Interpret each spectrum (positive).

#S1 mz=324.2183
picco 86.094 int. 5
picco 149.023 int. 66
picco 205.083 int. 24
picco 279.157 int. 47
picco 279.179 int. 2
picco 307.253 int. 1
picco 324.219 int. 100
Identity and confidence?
Tentative composition C18H30NO4+. A better scan would help confirm this. Retention 8.6 min.

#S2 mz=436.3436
picco 57.076 int. 3
picco 71.086 int. 3 C5H11+
picco 113.129 int. 6
picco 149.023 int. 41 C8H5O3+
picco 167.029 int. 11
picco 261.149 int. 5
picco 279.156 int. 6
picco 319.192 int. 1
picco 377.135 int. 12
picco 391.283 int. 63 C24H39O4+ (loss of C2H7N)
picco 418.419 int. 2
picco 419.325 int. 2
picco 436.344 int. 100 C26H46NO4+ precursor
What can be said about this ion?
C26H46NO4+; most likely C26H42O4 as [M+NH4]+. No structure assigned. A better scan would help confirm this. Estimated probability 0.85. Retention 8.8 min.

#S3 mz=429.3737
picco 135.115 int. 1
picco 137.096 int. 1 C9H13O+
picco 163.112 int. 9 C11H15O+
picco 165.091 int. 30 C10H13O2+
picco 205.114 int. 7
picco 215.140 int. 2
picco 233.154 int. 5 C15H21O2+
picco 303.232 int. 1
picco 330.186 int. 1
picco 345.292 int. 1
picco 429.373 int. 100 C29H49O2+ precursor
What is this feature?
Tentative composition C29H49O2+. Estimated probability 0.89. Retention 8.9 min.

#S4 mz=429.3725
picco 71.089 int. 1
picco 149.093 int. 3
picco 163.110 int. 2
picco 163.123 int. 1
picco 165.091 int. 26 C10H13O2+
picco 173.104 int. 1
picco 177.092 int. 1
picco 179.105 int. 1
picco 191.143 int. 2 C13H19O+
picco 201.127 int. 1
picco 205.121 int. 2
picco 261.183 int. 2
picco 303.231 int. 2 C20H31O2+
picco 383.381 int. 1
picco 393.944 int. 1
picco 401.349 int. 1
picco 429.373 int. 100 C29H49O2+ precursor
Identity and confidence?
The ion is C29H49O2+. A better scan would help confirm this. Estimated probability 0.97. Retention 9.1 min.

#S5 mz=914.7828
picco 267.210 int. 1
picco 277.216 int. 2 C18H29O2+
picco 285.222 int. 3 C20H29O+
picco 339.289 int. 1
picco 575.505 int. 1
picco 577.519 int. 17 C37H69O4+
picco 591.507 int. 1
picco 595.470 int. 3
picco 597.487 int. 5 C39H65O4+
picco 599.502 int. 4 C39H67O4+
picco 601.517 int. 6 C39H69O4+
picco 603.534 int. 8 C39H71O4+
picco 613.488 int. 1
picco 615.497 int. 21 C39H67O5+
picco 617.511 int. 11 C39H69O5+
picco 619.468 int. 1
picco 621.486 int. 1
picco 623.504 int. 5
picco 641.517 int. 1
picco 879.746 int. 38 C57H99O6+ (loss of H2O + NH3)
picco 897.756 int. 29 C57H101O7+ (loss of NH3)
picco 914.774 int. 100 C57H104NO7+ precursor
What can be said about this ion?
Tentative composition C57H104NO7+. Retention 9.5 min.

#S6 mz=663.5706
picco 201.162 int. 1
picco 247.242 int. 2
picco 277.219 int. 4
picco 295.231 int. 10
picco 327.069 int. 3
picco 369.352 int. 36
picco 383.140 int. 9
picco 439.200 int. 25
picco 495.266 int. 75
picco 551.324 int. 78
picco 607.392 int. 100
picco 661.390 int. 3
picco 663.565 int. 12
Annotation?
The ion is C45H75O3+. A better scan would help confirm this. Retention 9.8 min.

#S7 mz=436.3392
picco 149.025 int. 77 C8H5O3+
picco 167.026 int. 10
picco 167.039 int. 23
picco 261.045 int. 12
picco 279.053 int. 4
picco 279.145 int. 13
picco 377.128 int. 100
picco 391.282 int. 82 C24H39O4+ (loss of C2H7N)
picco 436.340 int. 74 C26H46NO4+ precursor
Annotation?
C26H46NO4+; most likely C26H42O4 as [M+NH4]+. No structure assigned. A better scan would help confirm this. Estimated probability 0.71. Retention 11.1 min.

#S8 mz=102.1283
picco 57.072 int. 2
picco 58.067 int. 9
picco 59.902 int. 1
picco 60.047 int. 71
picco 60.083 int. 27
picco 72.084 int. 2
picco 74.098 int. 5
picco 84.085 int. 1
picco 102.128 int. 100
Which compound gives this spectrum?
Tentative composition C6H16N+. Retention 11.3 min.

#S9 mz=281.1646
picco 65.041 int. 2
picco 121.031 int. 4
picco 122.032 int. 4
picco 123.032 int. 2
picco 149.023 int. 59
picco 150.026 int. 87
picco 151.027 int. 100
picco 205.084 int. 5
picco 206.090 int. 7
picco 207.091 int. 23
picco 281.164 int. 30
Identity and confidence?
Tentative composition C16H23O4+. The selected precursor is its M+2 isotope peak. Retention 11.3 min.

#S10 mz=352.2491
picco 74.097 int. 100 C4H12N+
picco 86.097 int. 2
picco 102.125 int. 1
picco 352.251 int. 45 C20H34NO4+ precursor
Which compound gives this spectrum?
Tentative composition C20H34NO4+. Estimated probability 0.73. Retention 11.3 min.
Structure candidates for C20H33NO4 [M+H]+, most likely first: CCN(CC)CC(C)C(C)OC(=O)c1ccc(OCC(C)(C)O)cc1 (in silico): 0.09 | CCCOCc1cc(C(=O)CC)ccc1OCC(O)CN(CC)CC: 0.07 | none of these: 0.84

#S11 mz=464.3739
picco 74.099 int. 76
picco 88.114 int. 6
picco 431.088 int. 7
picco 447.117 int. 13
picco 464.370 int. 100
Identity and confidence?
Tentative composition C28H50NO4+. A better scan would help confirm this. Retention 11.3 min.

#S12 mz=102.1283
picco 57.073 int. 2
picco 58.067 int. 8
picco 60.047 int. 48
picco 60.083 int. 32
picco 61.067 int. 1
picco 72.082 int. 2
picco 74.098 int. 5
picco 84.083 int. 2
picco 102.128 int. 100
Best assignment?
Tentative composition C6H16N+. Retention 11.5 min.

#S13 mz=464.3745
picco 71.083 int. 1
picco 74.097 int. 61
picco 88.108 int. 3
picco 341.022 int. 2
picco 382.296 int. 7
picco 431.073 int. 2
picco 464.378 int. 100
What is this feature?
Candidate ion formulas, none certain: C28H50NO4+ 0.49. Small ions: 74.097 C4H12N+. Retention 11.5 min.

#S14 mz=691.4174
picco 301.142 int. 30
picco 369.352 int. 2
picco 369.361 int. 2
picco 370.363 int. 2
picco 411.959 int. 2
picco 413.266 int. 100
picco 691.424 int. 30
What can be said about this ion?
Tentative composition C40H60NaO8+. A better scan would help confirm this. Estimated probability 0.79. Retention 11.5 min.

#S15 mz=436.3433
picco 57.071 int. 5 C4H9+
picco 88.118 int. 7
picco 149.023 int. 58 C8H5O3+
picco 160.988 int. 5
picco 167.028 int. 5
picco 261.041 int. 8
picco 279.157 int. 6 C16H23O4+
picco 279.173 int. 1
picco 376.161 int. 6
picco 377.122 int. 21
picco 377.149 int. 5
picco 377.179 int. 2
picco 378.140 int. 6
picco 391.281 int. 72 C24H39O4+ (loss of C2H7N)
picco 419.308 int. 13
picco 436.342 int. 100 C26H46NO4+ precursor
Annotation?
C26H46NO4+; most likely C26H42O4 as [M+NH4]+. No structure assigned. A better scan would help confirm this. Estimated probability 0.88. Retention 11.6 min.

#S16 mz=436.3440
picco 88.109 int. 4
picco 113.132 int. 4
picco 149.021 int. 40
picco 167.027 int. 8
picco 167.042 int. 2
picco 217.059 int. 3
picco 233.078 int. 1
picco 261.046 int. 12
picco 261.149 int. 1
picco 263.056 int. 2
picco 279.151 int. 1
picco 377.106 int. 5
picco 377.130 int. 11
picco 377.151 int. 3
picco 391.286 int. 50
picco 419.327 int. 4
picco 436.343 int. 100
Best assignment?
Mass differences fit C2H7N to 391.286. Small ions: 113.132 C8H17+. Retention 11.7 min.

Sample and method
Run type: pooled QC
Study: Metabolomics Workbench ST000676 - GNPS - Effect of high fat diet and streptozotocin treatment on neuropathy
